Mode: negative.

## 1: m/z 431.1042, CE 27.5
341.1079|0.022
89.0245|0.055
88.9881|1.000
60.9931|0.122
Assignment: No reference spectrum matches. Formula candidates: C15H19N4O11- 0.21. Fragments with one fitting formula: 89.0245 C3H5O3-.

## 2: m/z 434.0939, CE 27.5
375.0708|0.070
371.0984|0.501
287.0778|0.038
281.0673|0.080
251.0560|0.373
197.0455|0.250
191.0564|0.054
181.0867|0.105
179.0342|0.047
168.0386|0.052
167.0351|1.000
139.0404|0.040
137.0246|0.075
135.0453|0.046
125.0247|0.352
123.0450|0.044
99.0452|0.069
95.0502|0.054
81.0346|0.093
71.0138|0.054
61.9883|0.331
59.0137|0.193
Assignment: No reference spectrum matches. Formula: undetermined. Fragments with one fitting formula: 125.0247 C6H5O3-, 99.0452 C5H7O2-, 95.0502 C6H7O-, 81.0346 C5H5O-, 71.0138 C3H3O2-, 59.0137 C2H3O2-.

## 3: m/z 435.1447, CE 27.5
435.1447|0.103 (precursor)
204.0748|0.067
203.0714|1.000 (C12H11O3-)
174.0323|0.166 (C10H6O3-•)
160.0167|0.093
61.9883|0.038
Assignment: Ion formula probably C25H23O7-. Estimated probability 0.51.

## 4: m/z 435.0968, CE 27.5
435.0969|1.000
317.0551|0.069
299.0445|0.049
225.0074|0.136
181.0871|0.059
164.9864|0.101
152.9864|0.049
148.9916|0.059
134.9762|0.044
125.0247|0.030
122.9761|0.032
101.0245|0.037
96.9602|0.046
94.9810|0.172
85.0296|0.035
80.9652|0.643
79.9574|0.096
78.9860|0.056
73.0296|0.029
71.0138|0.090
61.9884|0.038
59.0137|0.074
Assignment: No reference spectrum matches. Formula candidates: C18H19N4O7S- 0.24; C17H23O11S- 0.20. Fragments with one fitting formula: 101.0245 C4H5O3-, 85.0296 C4H5O2-, 71.0138 C3H3O2-, 59.0137 C2H3O2-.

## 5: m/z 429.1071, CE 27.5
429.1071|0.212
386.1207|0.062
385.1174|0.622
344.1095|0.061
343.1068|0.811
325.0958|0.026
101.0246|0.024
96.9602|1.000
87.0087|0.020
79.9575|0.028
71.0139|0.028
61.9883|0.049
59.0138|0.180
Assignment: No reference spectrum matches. Formula candidates: C15H25O12S- 0.16. Mass differences fit CO2 to 385.1174, C3H2O3 to 343.1068. Fragments with one fitting formula: 59.0138 C2H3O2-.

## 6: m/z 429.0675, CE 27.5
340.0752|0.047
339.0722|0.519 (C15H15O9-)
267.0870|0.172 (C13H15O6-)
266.9151|0.183
207.0662|0.128 (C11H11O4-)
193.0506|0.057 (C10H9O4-)
178.0239|0.070
177.0196|1.000 (C9H5O4-)
167.0357|0.050 (C8H7O4-)
137.0247|0.047 (C7H5O3-)
134.0376|0.078
133.0302|0.039
115.0039|0.036
96.9603|0.043
89.0245|0.058 (C3H5O3-)
88.9881|0.932 (C2HO4-)
88.0403|0.039
87.0089|0.108 (C3H3O3-)
71.0138|0.064 (C3H3O2-)
61.9883|0.129
60.9930|0.138 (CHO3-)
59.0138|0.205 (C2H3O2-)
Assignment: Ion formula probably C17H17O13-. Estimated probability 0.88.

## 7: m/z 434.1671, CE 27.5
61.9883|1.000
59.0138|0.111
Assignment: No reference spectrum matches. Formula candidates: C18H28NO11- 0.77. Fragments with one fitting formula: 59.0138 C2H3O2-.

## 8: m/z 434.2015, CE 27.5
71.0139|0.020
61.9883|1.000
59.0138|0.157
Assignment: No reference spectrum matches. Formula candidates: C19H32NO10- 0.68; C23H32NO5S- 0.09. Fragments with one fitting formula: 59.0138 C2H3O2-.

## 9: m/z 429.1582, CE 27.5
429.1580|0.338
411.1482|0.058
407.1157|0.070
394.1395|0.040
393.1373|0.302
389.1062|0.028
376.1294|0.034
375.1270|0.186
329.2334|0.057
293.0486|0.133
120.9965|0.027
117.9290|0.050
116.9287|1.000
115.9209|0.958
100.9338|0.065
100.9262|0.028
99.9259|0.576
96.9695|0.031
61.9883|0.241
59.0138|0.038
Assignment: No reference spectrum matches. Formula: undetermined. Mass differences fit 2 H2O to 393.1373, 3 H2O to 375.1270.

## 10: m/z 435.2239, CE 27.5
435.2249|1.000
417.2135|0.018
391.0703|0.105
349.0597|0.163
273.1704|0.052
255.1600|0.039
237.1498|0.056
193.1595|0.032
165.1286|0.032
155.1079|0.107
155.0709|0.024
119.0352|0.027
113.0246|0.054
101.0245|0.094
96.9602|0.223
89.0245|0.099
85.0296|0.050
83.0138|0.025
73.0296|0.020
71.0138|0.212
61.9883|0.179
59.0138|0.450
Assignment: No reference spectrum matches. Formula: undetermined. Fragments with one fitting formula: 165.1286 C11H17O-, 155.1079 C9H15O2-, 119.0352 C4H7O4-, 113.0246 C5H5O3-, 101.0245 C4H5O3-, 89.0245 C3H5O3-, 85.0296 C4H5O2-, 83.0138 C4H3O2-, 71.0138 C3H3O2-, 59.0138 C2H3O2-. Commonly read as 89.0245 (lactate), though other structures fit.

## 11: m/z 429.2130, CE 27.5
225.1499|0.023
179.0562|0.058 (C6H11O6-)
161.0459|0.027
137.0974|0.021
119.0352|0.068 (C4H7O4-)
113.0246|0.053 (C5H5O3-)
101.0245|0.062 (C4H5O3-)
89.0246|0.160 (C3H5O3-)
85.0295|0.022
71.0138|0.132 (C3H3O2-)
59.0138|1.000 (C2H3O2-)
Assignment: Ion C21H33O9-, likely [M-H]- of C21H34O9; structure open. Estimated probability 0.74.

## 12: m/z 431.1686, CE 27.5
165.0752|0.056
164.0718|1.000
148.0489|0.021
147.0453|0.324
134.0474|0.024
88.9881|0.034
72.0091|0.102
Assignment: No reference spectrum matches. Formula: undetermined. Fragments with one fitting formula: 72.0091 C2H2NO2-.

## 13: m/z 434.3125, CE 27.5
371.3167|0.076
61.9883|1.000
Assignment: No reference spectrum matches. Formula candidates: C22H44NO7- 0.66.

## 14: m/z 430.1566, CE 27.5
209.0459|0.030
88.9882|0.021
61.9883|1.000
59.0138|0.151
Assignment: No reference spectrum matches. Formula candidates: C15H28NO13- 0.90. Fragments with one fitting formula: 59.0138 C2H3O2-.

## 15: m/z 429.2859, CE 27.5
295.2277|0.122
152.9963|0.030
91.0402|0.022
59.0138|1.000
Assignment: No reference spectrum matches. Formula candidates: C23H41O7- 0.76. If C23H41O7-: fragment formulas: 295.2277 C18H31O3-, 59.0138 C2H3O2-.

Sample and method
Organism listed for the study: Coriandrum sativum
Mass spectrometer: Q Exactive
Project: Reference metabolome of Coriandrum sativum, several tissues, redundant spectra removed
